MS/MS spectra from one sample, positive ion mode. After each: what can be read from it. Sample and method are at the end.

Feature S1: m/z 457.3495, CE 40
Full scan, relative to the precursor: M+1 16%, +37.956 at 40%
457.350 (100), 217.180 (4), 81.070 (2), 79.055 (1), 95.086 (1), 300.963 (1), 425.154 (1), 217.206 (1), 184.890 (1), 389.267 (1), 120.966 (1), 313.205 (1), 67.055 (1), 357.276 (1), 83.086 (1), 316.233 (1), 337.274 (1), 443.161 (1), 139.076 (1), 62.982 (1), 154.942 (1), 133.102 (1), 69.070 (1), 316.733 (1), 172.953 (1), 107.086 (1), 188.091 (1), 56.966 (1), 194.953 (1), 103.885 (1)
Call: By mass alone: 139.076 C8H11O2+, 133.102 C10H13+, 107.086 C8H11+, 95.086 C7H11+, 83.086 C6H11+, 81.070 C6H9+, 79.055 C6H7+, 69.070 C5H9+, 67.055 C5H7+. Observed at 620 s.

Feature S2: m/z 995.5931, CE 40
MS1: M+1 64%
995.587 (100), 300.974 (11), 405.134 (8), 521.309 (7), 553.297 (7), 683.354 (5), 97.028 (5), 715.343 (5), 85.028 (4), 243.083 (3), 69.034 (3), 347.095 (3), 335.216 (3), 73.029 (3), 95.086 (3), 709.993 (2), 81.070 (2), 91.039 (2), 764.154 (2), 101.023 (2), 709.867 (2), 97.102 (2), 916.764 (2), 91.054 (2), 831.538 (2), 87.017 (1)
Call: By mass alone: 101.023 C4H5O3+, 97.102 C7H13+, 95.086 C7H11+, 91.054 C7H7+, 91.039 C3H7O3+, 85.028 C4H5O2+, 81.070 C6H9+, 73.029 C3H5O2+, 69.034 C4H5O+. Observed at 620 s.

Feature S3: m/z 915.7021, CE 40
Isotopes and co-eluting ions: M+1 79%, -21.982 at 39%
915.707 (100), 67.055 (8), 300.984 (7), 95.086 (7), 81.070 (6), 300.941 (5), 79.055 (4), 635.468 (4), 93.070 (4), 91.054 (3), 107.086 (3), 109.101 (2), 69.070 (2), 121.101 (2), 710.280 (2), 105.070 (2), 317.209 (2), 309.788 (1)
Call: Ion C57H96NaO7+, likely [M+Na]+ of C57H96O7; structure open. Confidence 0.78. Observed at 620 s.
Annotated peaks: 915.707 C57H96NaO7+ (precursor); 317.209 C18H30NaO3+; 121.101 C9H13+; 109.101 C8H13+; 107.086 C8H11+; 105.070 C8H9+; 95.086 C7H11+; 93.070 C7H9+; 91.054 C7H7+; 81.070 C6H9+; 79.055 C6H7+; 69.070 C5H9+; 67.055 C5H7+

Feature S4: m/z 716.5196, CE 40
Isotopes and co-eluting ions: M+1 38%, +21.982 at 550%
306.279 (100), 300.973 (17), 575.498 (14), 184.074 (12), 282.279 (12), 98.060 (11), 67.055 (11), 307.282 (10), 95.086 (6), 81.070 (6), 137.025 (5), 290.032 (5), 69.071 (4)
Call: Best ion formula, uncertain: C39H75NO8P+. Confidence 0.84. Observed at 620 s.
Annotated peaks: 306.279 C20H36NO+; 282.279 C18H36NO+; 184.074 C5H15NO4P+; 98.060 C5H8NO+; 95.086 C7H11+; 81.070 C6H9+; 69.071 C5H9+; 67.055 C5H7+

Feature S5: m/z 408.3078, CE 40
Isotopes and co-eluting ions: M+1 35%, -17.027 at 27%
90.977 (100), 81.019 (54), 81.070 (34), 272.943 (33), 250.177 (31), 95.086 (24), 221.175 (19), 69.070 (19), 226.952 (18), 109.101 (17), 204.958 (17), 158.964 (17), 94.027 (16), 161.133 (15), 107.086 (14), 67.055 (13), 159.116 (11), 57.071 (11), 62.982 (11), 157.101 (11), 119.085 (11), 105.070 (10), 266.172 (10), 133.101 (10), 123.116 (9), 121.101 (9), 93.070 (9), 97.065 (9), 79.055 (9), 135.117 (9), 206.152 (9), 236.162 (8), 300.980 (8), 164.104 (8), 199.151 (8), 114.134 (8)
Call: By mass alone: 161.133 C12H17+, 157.101 C12H13+, 135.117 C10H15+, 133.101 C10H13+, 123.116 C9H15+, 121.101 C9H13+, 119.085 C9H11+, 109.101 C8H13+, 107.086 C8H11+, 105.070 C8H9+, 97.065 C6H9O+, 95.086 C7H11+, 93.070 C7H9+, 81.070 C6H9+, 79.055 C6H7+, 69.070 C5H9+, 67.055 C5H7+, 57.071 C4H9+. Observed at 620 s.

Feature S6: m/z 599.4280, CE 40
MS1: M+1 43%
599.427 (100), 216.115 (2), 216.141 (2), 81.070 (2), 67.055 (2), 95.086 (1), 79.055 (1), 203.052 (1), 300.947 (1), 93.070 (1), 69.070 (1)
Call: Tentatively Daucosterol, CCC(CCC(C)C1CCC2C3CC=C4CC(OC5OC(CO)C(O)C(O)C5O)CCC4(C)C3CCC12C)C(C)C or a related isomer (C35H60O6, [M+Na]+). This scan alone may not settle the call. Confidence 0.61. Observed at 620 s.
Annotated peaks: 599.427 C35H60NaO6+ (precursor); 216.115 C14H16O2+•; 95.086 C7H11+; 93.070 C7H9+; 81.070 C6H9+; 79.055 C6H7+; 69.070 C5H9+; 67.055 C5H7+
Ranked candidates for C35H60O6 [M+Na]+: Daucosterol, CCC(CCC(C)C1CCC2C3CC=C4CC(OC5OC(CO)C(O)C(O)C5O)CCC4(C)C3CCC12C)C(C)C (21%); not listed (79%)

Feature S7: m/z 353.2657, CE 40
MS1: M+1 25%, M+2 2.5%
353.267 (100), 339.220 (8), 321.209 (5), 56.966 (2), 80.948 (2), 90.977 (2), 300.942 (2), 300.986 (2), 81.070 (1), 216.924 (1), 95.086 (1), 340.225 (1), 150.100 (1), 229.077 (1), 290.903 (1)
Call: Best ion formula, uncertain: C19H38NaO4+. Observed at 620 s.

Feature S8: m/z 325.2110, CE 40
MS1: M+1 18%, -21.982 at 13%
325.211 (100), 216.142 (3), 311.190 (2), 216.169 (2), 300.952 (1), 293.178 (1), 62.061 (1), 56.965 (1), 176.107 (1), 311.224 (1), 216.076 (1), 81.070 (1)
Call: By mass alone: 81.070 C6H9+, 62.061 C2H8NO+. Observed at 621 s.

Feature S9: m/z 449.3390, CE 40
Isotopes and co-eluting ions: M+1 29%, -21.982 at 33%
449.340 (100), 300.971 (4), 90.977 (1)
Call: Ion formula C29H46NaO2+; adduct and structure open. Another ion of the same compound would help confirm this. Observed at 621 s.

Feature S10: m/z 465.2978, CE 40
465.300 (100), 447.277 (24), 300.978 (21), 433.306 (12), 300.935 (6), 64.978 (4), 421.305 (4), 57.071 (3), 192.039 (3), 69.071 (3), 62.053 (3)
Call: Best ion formula, uncertain: C28H42NaO4+. Another ion of the same compound would help confirm this. The spectrum may be mixed. Observed at 621 s.

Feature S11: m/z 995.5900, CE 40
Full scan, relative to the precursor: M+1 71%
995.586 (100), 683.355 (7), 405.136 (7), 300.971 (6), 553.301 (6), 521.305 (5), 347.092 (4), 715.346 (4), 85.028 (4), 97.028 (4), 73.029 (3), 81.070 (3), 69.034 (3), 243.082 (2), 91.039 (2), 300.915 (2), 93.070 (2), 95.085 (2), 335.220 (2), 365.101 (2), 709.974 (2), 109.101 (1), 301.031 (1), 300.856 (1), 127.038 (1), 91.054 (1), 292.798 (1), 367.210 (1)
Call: By mass alone: 109.101 C8H13+, 95.085 C7H11+, 93.070 C7H9+, 91.054 C7H7+, 91.039 C3H7O3+, 85.028 C4H5O2+, 81.070 C6H9+, 73.029 C3H5O2+, 69.034 C4H5O+. Observed at 621 s.

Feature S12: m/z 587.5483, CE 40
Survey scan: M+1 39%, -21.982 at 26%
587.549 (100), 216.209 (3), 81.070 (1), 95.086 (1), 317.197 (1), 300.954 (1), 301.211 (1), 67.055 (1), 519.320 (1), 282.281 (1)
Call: Ion C36H72N2NaO2+, likely [M+Na]+ of C36H72N2O2; structure open. Another ion of the same compound would help confirm this. Confidence 0.85. Observed at 622 s.
Annotated peaks: 587.549 C36H72N2NaO2+ (precursor); 282.281 C18H36NO+; 95.086 C7H11+; 81.070 C6H9+; 67.055 C5H7+

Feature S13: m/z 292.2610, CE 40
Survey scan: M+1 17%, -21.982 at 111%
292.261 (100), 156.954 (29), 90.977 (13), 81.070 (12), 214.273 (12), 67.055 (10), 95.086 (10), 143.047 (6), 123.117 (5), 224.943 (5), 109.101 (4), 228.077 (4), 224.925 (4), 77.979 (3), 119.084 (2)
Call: Ion formula C17H35NNaO+; adduct and structure open. Another ion of the same compound would help confirm this. Observed at 622 s.

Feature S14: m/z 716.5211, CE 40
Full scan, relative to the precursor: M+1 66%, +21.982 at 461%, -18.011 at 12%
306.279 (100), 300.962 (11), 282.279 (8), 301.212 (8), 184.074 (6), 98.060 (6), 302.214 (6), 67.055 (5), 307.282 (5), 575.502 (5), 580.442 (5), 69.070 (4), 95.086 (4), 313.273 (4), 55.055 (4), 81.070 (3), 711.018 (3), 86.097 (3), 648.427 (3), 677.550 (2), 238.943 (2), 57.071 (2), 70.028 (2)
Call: Best ion formula, uncertain: C39H75NO8P+. Class: Glycerophospholipids. Confidence 0.84. Observed at 622 s.
Annotated peaks: 306.279 C20H36NO+; 282.279 C18H36NO+; 184.074 C5H15NO4P+; 98.060 C5H8NO+; 69.070 C5H9+; 67.055 C5H7+

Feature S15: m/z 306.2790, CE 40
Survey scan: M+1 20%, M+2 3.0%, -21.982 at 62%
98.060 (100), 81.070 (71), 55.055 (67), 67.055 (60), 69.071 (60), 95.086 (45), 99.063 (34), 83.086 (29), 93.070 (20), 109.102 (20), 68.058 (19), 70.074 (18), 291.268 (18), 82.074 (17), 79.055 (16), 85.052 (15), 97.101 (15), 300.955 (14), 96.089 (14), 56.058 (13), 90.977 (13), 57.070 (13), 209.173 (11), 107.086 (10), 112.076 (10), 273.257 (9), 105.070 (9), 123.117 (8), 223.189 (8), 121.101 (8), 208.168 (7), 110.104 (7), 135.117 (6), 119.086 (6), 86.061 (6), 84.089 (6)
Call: Ion C20H36NO+, likely [M+H]+ of C20H35NO; structure open. Confidence 0.70. Observed at 622 s.
Annotated peaks: 135.117 C10H15+; 123.117 C9H15+; 121.101 C9H13+; 119.086 C9H11+; 112.076 C6H10NO+; 109.102 C8H13+; 107.086 C8H11+; 105.070 C8H9+; 98.060 C5H8NO+; 97.101 C7H13+; 95.086 C7H11+; 93.070 C7H9+; 86.061 C4H8NO+; 83.086 C6H11+; 81.070 C6H9+; 79.055 C6H7+; 69.071 C5H9+; 67.055 C5H7+; 57.070 C4H9+; 55.055 C4H7+
Ranked candidates for C20H35NO [M+H]+: 2-[(8Z,11Z)-heptadeca-8,11-dienyl]-4,5-dihydro-1,3-oxazole, CCCCCC=CCC=CCCCCCCCC1=NCCO1 (30%); not listed (70%)

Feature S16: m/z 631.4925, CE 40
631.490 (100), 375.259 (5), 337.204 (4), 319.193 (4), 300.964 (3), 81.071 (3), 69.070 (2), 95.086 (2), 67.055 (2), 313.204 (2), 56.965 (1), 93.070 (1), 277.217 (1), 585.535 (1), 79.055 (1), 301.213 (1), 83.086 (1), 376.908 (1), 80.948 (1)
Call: Ion formula C37H68NaO6+; adduct and structure open. This scan alone may not settle the call. The spectrum may be mixed. Observed at 622 s.

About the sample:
Sample origin: Triticum aestivum
Mass spectrometer: Thermo Q Exactive HF-X Orbitrap
Extract: 80% methanol
Material: grain
Strain: Zhoumai 22
Method: positive polarity, C18
Run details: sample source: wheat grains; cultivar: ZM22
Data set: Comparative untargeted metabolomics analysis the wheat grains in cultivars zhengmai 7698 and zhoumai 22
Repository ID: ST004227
